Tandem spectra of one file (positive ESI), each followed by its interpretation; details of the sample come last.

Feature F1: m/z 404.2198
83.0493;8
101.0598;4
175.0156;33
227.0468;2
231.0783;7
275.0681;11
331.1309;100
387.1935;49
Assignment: Likely metal adduct ion. Observed at 9.4 min.

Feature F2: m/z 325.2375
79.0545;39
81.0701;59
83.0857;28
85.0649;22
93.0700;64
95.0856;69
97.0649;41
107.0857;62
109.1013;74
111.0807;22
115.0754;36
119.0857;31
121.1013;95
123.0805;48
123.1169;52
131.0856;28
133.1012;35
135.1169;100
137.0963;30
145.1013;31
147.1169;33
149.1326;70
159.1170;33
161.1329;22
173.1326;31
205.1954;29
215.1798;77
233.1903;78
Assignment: Likely the lipid MG 16:3 (C19H32O4, [M+H]+). Observed at 9.5 min.
Peaks:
  233.1903 = C16H25O+
  215.1798 = C16H23+
  205.1954 = C15H25+
  173.1326 = C13H17+
  161.1329 = C12H17+
  149.1326 = C11H17+
  147.1169 = C11H15+
  145.1013 = C11H13+
  135.1169 = C10H15+
  131.0856 = C10H11+
  123.1169 = C9H15+
  119.0857 = C9H11+
  115.0754 = C6H11O2+
  111.0807 = C7H11O+
  109.1013 = C8H13+
  107.0857 = C8H11+
  97.0649 = C6H9O+
  95.0856 = C7H11+
  93.0700 = C7H9+
  85.0649 = C5H9O+
  83.0857 = C6H11+
  81.0701 = C6H9+
  79.0545 = C6H7+

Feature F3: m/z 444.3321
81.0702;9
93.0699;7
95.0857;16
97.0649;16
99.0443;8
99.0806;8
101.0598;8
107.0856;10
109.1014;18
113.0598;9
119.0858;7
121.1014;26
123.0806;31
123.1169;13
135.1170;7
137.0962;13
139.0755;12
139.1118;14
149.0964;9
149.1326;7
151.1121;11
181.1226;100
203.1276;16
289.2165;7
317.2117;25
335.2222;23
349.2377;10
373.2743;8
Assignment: Likely formula C24H42O6 ([M+NH4]+, ion C24H46NO6+). Observed at 9.7 min.
Peaks:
  373.2743 = C24H37O3+
  349.2377 = C21H33O4+
  203.1276 = C10H19O4+
  181.1226 = C11H17O2+
  151.1121 = C10H15O+
  149.1326 = C11H17+
  149.0964 = C10H13O+
  139.1118 = C9H15O+
  139.0755 = C8H11O2+
  135.1170 = C10H15+
  123.1169 = C9H15+
  119.0858 = C9H11+
  113.0598 = C6H9O2+
  109.1014 = C8H13+
  107.0856 = C8H11+
  101.0598 = C5H9O2+
  99.0806 = C6H11O+
  99.0443 = C5H7O2+
  97.0649 = C6H9O+
  95.0857 = C7H11+
  93.0699 = C7H9+
  81.0702 = C6H9+

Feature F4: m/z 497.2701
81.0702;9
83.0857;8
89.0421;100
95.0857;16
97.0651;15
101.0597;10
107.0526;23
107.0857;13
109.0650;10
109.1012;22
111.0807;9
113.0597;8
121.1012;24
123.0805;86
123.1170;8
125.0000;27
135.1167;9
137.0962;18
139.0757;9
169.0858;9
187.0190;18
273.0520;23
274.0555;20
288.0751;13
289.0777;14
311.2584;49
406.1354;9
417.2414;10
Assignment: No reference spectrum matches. Formula: undetermined. Small ions: 139.0757 C8H11O2+, 135.1167 C10H15+, 123.1170 C9H15+, 113.0597 C6H9O2+, 111.0807 C7H11O+, 109.1012 C8H13+, 109.0650 C7H9O+, 107.0857 C8H11+, 101.0597 C5H9O2+, 97.0651 C6H9O+, 95.0857 C7H11+, 83.0857 C6H11+, 81.0702 C6H9+. Observed at 9.7 min.

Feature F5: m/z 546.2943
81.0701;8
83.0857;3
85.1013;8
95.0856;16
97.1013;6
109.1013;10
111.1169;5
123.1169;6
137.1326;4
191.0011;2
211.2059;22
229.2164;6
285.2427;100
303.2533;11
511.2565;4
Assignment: A weak lead: SQMG 14:0, C23H44O11S, [M+NH4]+. Observed at 9.8 min.
Peaks:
  303.2533 = C17H35O4+
  285.2427 = C17H33O3+
  229.2164 = C14H29O2+
  211.2059 = C14H27O+
  123.1169 = C9H15+
  111.1169 = C8H15+
  109.1013 = C8H13+
  97.1013 = C7H13+
  95.0856 = C7H11+
  85.1013 = C6H13+
  81.0701 = C6H9+

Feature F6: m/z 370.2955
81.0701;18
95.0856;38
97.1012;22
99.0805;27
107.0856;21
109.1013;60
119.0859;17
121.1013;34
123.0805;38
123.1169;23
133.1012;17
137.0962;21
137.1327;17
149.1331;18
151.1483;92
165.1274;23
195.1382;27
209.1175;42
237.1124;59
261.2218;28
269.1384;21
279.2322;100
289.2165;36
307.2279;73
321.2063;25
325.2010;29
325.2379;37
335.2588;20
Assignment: Likely formula C21H36O4 ([M+NH4]+, ion C21H40NO4+). Observed at 10.0 min.
Peaks:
  335.2588 = C21H35O3+
  325.2379 = C19H33O4+
  307.2279 = C19H31O3+
  289.2165 = C19H29O2+
  279.2322 = C18H31O2+
  261.2218 = C18H29O+
  195.1382 = C12H19O2+
  165.1274 = C11H17O+
  151.1483 = C11H19+
  149.1331 = C11H17+
  137.1327 = C10H17+
  123.1169 = C9H15+
  119.0859 = C9H11+
  109.1013 = C8H13+
  107.0856 = C8H11+
  99.0805 = C6H11O+
  97.1012 = C7H13+
  95.0856 = C7H11+
  81.0701 = C6H9+

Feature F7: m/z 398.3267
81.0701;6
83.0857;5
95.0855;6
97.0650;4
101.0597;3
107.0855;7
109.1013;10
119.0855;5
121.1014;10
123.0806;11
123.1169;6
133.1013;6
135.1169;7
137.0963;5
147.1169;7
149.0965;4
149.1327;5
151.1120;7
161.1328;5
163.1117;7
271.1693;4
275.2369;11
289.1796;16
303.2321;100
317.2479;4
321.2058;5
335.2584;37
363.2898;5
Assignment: Likely formula C23H40O4 ([M+NH4]+, ion C23H44NO4+). Observed at 10.3 min.
Peaks:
  363.2898 = C23H39O3+
  335.2584 = C21H35O3+
  303.2321 = C20H31O2+
  163.1117 = C11H15O+
  161.1328 = C12H17+
  151.1120 = C10H15O+
  149.1327 = C11H17+
  149.0965 = C10H13O+
  147.1169 = C11H15+
  135.1169 = C10H15+
  123.1169 = C9H15+
  119.0855 = C9H11+
  109.1013 = C8H13+
  107.0855 = C8H11+
  95.0855 = C7H11+
  83.0857 = C6H11+
  81.0701 = C6H9+

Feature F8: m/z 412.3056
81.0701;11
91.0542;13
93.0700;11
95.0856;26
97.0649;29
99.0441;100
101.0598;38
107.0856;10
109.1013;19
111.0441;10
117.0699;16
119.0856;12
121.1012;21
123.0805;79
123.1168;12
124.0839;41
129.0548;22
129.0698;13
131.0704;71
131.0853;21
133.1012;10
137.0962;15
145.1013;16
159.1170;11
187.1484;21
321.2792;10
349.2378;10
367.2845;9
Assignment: Likely formula C23H38O5 ([M+NH4]+, ion C23H42NO5+). Observed at 10.5 min.
Peaks:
  367.2845 = C22H39O4+
  349.2378 = C21H33O4+
  321.2792 = C21H37O2+
  187.1484 = C14H19+
  145.1013 = C11H13+
  131.0853 = C10H11+
  131.0704 = C6H11O3+
  129.0698 = C10H9+
  129.0548 = C6H9O3+
  123.1168 = C9H15+
  119.0856 = C9H11+
  117.0699 = C9H9+
  111.0441 = C6H7O2+
  109.1013 = C8H13+
  107.0856 = C8H11+
  101.0598 = C5H9O2+
  99.0441 = C5H7O2+
  97.0649 = C6H9O+
  95.0856 = C7H11+
  93.0700 = C7H9+
  91.0542 = C7H7+
  81.0701 = C6H9+

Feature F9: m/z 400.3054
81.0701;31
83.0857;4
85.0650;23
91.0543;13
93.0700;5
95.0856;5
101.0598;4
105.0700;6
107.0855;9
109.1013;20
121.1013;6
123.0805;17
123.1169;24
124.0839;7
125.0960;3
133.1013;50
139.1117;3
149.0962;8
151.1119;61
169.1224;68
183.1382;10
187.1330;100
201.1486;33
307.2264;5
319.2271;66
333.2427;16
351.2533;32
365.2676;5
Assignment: Likely formula C22H38O5 ([M+NH4]+, ion C22H42NO5+). This ion alone may not settle the call. Observed at 10.5 min.
Peaks:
  351.2533 = C21H35O4+
  333.2427 = C21H33O3+
  319.2271 = C20H31O3+
  307.2264 = C19H31O3+
  201.1486 = C11H21O3+
  187.1330 = C10H19O3+
  183.1382 = C11H19O2+
  169.1224 = C10H17O2+
  151.1119 = C10H15O+
  149.0962 = C10H13O+
  123.1169 = C9H15+
  109.1013 = C8H13+
  107.0855 = C8H11+
  105.0700 = C8H9+
  95.0856 = C7H11+
  93.0700 = C7H9+
  91.0543 = C7H7+
  85.0650 = C5H9O+
  81.0701 = C6H9+

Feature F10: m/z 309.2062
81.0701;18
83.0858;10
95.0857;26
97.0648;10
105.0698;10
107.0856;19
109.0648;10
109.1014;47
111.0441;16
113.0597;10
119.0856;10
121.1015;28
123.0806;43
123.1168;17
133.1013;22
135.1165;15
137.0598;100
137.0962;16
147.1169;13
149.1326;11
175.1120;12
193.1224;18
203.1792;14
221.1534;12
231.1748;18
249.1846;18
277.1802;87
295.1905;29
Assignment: Likely formula C18H28O4 ([M+H]+, ion C18H29O4+). Observed at 10.5 min.
Peaks:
  295.1905 = C17H27O4+
  277.1802 = C17H25O3+
  249.1846 = C16H25O2+
  231.1748 = C16H23O+
  221.1534 = C14H21O2+
  203.1792 = C15H23+
  193.1224 = C12H17O2+
  175.1120 = C12H15O+
  149.1326 = C11H17+
  147.1169 = C11H15+
  137.0598 = C8H9O2+
  135.1165 = C10H15+
  123.1168 = C9H15+
  119.0856 = C9H11+
  113.0597 = C6H9O2+
  111.0441 = C6H7O2+
  109.1014 = C8H13+
  109.0648 = C7H9O+
  107.0856 = C8H11+
  105.0698 = C8H9+
  97.0648 = C6H9O+
  95.0857 = C7H11+
  83.0858 = C6H11+
  81.0701 = C6H9+

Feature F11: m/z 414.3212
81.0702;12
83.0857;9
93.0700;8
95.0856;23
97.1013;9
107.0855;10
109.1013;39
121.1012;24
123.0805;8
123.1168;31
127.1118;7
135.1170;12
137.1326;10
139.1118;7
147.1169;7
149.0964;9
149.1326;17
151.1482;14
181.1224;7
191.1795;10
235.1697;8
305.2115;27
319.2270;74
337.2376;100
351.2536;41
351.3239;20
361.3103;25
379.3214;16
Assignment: Likely formula C23H40O5 ([M+NH4]+, ion C23H44NO5+). This scan alone may not settle the call. Observed at 10.5 min.
Peaks:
  351.2536 = C21H35O4+
  337.2376 = C20H33O4+
  319.2270 = C20H31O3+
  191.1795 = C14H23+
  181.1224 = C11H17O2+
  151.1482 = C11H19+
  149.1326 = C11H17+
  149.0964 = C10H13O+
  147.1169 = C11H15+
  139.1118 = C9H15O+
  137.1326 = C10H17+
  135.1170 = C10H15+
  127.1118 = C8H15O+
  123.1168 = C9H15+
  109.1013 = C8H13+
  107.0855 = C8H11+
  97.1013 = C7H13+
  95.0856 = C7H11+
  93.0700 = C7H9+
  83.0857 = C6H11+
  81.0702 = C6H9+

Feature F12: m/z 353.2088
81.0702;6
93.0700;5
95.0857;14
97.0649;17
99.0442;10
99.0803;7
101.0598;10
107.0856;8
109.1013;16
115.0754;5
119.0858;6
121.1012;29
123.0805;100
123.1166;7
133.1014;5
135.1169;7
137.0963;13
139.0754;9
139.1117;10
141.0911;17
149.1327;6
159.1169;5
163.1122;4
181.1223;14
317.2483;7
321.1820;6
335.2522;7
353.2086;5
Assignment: Tentative composition C21H30NaO3+. Observed at 10.6 min.
Peaks:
  353.2086 = C21H30NaO3+ precursor
  321.1820 = C20H26NaO2+
  181.1223 = C11H17O2+
  163.1122 = C11H15O+
  149.1327 = C11H17+
  141.0911 = C8H13O2+
  139.1117 = C9H15O+
  139.0754 = C8H11O2+
  135.1169 = C10H15+
  123.1166 = C9H15+
  119.0858 = C9H11+
  115.0754 = C6H11O2+
  109.1013 = C8H13+
  107.0856 = C8H11+
  101.0598 = C5H9O2+
  99.0803 = C6H11O+
  99.0442 = C5H7O2+
  97.0649 = C6H9O+
  95.0857 = C7H11+
  93.0700 = C7H9+
  81.0702 = C6H9+

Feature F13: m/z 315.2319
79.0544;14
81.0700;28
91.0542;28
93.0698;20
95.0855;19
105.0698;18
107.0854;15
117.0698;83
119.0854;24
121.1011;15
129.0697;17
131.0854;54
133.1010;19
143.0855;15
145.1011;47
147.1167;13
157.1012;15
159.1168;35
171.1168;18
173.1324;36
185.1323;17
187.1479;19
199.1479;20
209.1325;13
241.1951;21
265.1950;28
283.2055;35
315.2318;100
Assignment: A weak lead: FA 20:5;O methyl ester, C21H32O3, [M+H-H2O]+. Observed at 10.6 min.
Peaks:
  315.2318 = C21H31O2+ precursor
  283.2055 = C20H27O+
  265.1950 = C20H25+
  241.1951 = C18H25+
  199.1479 = C15H19+
  187.1479 = C14H19+
  185.1323 = C14H17+
  173.1324 = C13H17+
  171.1168 = C13H15+
  157.1012 = C12H13+
  147.1167 = C11H15+
  145.1011 = C11H13+
  143.0855 = C11H11+
  131.0854 = C10H11+
  129.0697 = C10H9+
  119.0854 = C9H11+
  117.0698 = C9H9+
  107.0854 = C8H11+
  105.0698 = C8H9+
  95.0855 = C7H11+
  93.0698 = C7H9+
  91.0542 = C7H7+
  81.0700 = C6H9+
  79.0544 = C6H7+

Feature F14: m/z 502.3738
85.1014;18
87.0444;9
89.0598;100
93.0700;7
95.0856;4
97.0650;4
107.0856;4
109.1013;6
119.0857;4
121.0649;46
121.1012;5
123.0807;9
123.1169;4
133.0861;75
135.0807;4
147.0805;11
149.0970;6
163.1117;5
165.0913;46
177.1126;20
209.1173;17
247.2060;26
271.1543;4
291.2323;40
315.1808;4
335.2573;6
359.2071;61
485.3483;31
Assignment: [M+NH4]+ of C27H48O7; a weak lead is CCCCCCCCCc1ccc(OCCOCCOCCOCCOCCOCCO)cc1 or something close to it. Class: Benzene and substituted derivatives. Observed at 10.6 min.
Peaks:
  485.3483 = C27H49O7+
  359.2071 = C18H31O7+
  315.1808 = C16H27O6+
  271.1543 = C14H23O5+
  247.2060 = C17H27O+
  209.1173 = C12H17O3+
  165.0913 = C10H13O2+
  163.1117 = C11H15O+
  149.0970 = C10H13O+
  147.0805 = C10H11O+
  135.0807 = C9H11O+
  123.1169 = C9H15+
  121.0649 = C8H9O+
  119.0857 = C9H11+
  109.1013 = C8H13+
  95.0856 = C7H11+
  93.0700 = C7H9+
  87.0444 = C4H7O2+
  85.1014 = C6H13+
Structure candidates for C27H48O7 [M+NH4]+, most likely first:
  CCCCCCC(C)(C)c1ccc(OCCOCCOCCOCCOCCOCCO)cc1: 0.21
  CCCCCCCCCc1ccc(OCCOCCOCCOCCOCCOCCO)cc1: 0.14
  other: 0.65

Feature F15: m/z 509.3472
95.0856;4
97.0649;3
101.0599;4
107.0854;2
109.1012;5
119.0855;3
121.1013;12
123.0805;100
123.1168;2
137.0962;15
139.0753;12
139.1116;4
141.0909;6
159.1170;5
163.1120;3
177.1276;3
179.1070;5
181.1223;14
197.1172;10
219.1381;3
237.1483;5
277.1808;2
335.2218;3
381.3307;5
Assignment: Tentative composition C29H49O7+. Observed at 10.6 min.
Peaks:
  237.1483 = C14H21O3+
  197.1172 = C11H17O3+
  181.1223 = C11H17O2+
  179.1070 = C11H15O2+
  141.0909 = C8H13O2+
  139.0753 = C8H11O2+
  109.1012 = C8H13+
  101.0599 = C5H9O2+

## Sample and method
Organism: Pseudo-nitzschia cuspidata
MS platform: Q Exactive
Treatment: jasmonic acid
Method: Q Exactive
Study: 220420 PcuspJA EnvMetabOrbi
